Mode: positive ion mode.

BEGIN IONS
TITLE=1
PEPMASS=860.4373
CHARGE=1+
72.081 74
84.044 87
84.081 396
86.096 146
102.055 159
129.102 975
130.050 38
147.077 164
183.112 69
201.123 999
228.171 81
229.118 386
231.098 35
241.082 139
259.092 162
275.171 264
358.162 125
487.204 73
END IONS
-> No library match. No formula scored well. Low-mass fragments fit 147.077 C5H11N2O3+, 129.102 C6H13N2O+, 102.055 C4H8NO2+, 86.096 C5H12N+, 84.081 C5H10N+, 84.044 C4H6NO+, 72.081 C4H10N+. Commonly read as 84.081 (lysine or pipecolate immonium), though other structures fit. RT 1.8 min.

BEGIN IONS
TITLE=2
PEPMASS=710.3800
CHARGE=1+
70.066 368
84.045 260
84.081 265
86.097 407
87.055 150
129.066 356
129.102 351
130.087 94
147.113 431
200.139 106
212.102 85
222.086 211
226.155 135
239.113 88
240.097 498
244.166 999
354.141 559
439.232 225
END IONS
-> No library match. No formula scored well. Low-mass fragments fit 147.113 C6H15N2O2+, 129.102 C6H13N2O+, 129.066 C5H9N2O2+, 87.055 C3H7N2O+, 86.097 C5H12N+, 84.081 C5H10N+, 84.045 C4H6NO+, 70.066 C4H8N+. Commonly read as 86.097 (leucine or isoleucine immonium), 84.081 (lysine or pipecolate immonium), 84.045 (glutamate or glutamine fragment), though other structures fit. RT 1.9 min.

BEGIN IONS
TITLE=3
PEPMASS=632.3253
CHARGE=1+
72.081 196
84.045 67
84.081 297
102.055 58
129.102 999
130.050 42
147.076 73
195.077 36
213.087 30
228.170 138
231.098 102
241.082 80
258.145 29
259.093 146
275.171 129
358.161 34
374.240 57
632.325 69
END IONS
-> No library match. Tentative formulas, best first: C26H46N7O11+ (97% of fragment height). Low-mass fragments fit 147.076 C5H11N2O3+, 129.102 C6H13N2O+, 102.055 C4H8NO2+, 84.081 C5H10N+, 84.045 C4H6NO+, 72.081 C4H10N+. Commonly read as 84.081 (lysine or pipecolate immonium), though other structures fit. RT 1.9 min.

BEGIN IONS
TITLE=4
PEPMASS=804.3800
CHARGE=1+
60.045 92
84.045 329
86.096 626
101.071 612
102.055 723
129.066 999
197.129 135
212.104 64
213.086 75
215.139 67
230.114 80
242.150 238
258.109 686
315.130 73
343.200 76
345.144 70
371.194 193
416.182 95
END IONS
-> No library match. No formula scored well. Low-mass fragments fit 129.066 C5H9N2O2+, 102.055 C4H8NO2+, 101.071 C4H9N2O+, 86.096 C5H12N+, 84.045 C4H6NO+, 60.045 C2H6NO+. Commonly read as 86.096 (leucine or isoleucine immonium), 84.045 (glutamate or glutamine fragment), though other structures fit. RT 1.9 min.

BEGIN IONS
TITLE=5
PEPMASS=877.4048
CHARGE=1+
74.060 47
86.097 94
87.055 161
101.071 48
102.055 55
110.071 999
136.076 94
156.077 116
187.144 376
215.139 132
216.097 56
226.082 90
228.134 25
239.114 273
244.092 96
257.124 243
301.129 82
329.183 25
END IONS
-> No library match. No formula scored well. Low-mass fragments fit 156.077 C6H10N3O2+, 136.076 C8H10NO+, 110.071 C5H8N3+, 102.055 C4H8NO2+, 87.055 C3H7N2O+, 86.097 C5H12N+. Commonly read as 110.071 (histidine immonium), though other structures fit. RT 1.9 min.

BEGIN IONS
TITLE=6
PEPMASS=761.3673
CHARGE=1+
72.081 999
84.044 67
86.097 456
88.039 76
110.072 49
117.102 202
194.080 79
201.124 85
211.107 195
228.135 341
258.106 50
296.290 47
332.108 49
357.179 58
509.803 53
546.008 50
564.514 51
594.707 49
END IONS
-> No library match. No formula scored well. Low-mass fragments fit 117.102 C5H13N2O+, 88.039 C3H6NO2+, 86.097 C5H12N+, 84.044 C4H6NO+, 72.081 C4H10N+. Commonly read as 86.097 (leucine or isoleucine immonium), though other structures fit. RT 2.0 min.

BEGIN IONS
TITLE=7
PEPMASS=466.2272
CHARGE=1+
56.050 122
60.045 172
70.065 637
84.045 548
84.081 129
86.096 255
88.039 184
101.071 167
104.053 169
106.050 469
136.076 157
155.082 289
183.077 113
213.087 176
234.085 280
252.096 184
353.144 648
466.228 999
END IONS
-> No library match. No formula scored well. Low-mass fragments fit 155.082 C7H11N2O2+, 136.076 C8H10NO+, 106.050 C3H8NO3+, 101.071 C4H9N2O+, 88.039 C3H6NO2+, 86.096 C5H12N+, 84.081 C5H10N+, 84.045 C4H6NO+, 70.065 C4H8N+, 60.045 C2H6NO+, 56.050 C3H6N+. Commonly read as 136.076 (tyrosine immonium), 86.096 (leucine or isoleucine immonium), 84.081 (lysine or pipecolate immonium), though other structures fit. RT 2.1 min.

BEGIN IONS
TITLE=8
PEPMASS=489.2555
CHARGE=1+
72.081 163 C4H10N+
84.044 156 C4H6NO+
86.097 999 C5H12N+
102.055 198 C4H8NO2+
118.086 282 C5H12NO2+
120.081 53 C8H10N+
136.076 41 C8H10NO+
183.113 425 C9H15N2O2+
195.077 35
197.128 39
211.108 49 C10H15N2O3+
215.139 540 C10H19N2O3+
229.118 766 C10H17N2O4+
241.082 52 C10H13N2O5+
243.134 430 C11H19N2O4+
247.129 136 C10H19N2O5+
259.092 42 C10H15N2O6+
372.177 88 C16H26N3O7+
END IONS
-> Ion C21H37N4O9+, likely [M+H]+ of C21H36N4O9; structure open. Estimated probability 0.86. RT 2.1 min.

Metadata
Organism: Mus musculus
MS platform: Q Exactive
Preparation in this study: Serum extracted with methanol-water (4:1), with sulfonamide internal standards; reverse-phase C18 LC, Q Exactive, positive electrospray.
Strain: C57BL/6N
Treatment: control (no sleep deprivation)
Health: healthy
Material: serum
Method: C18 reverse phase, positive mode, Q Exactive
Extract: methanol-water (4:1)
Data set: ONR Primary - plasma
Tags: sleep, GNPS, plasma, metabolomics
Accession: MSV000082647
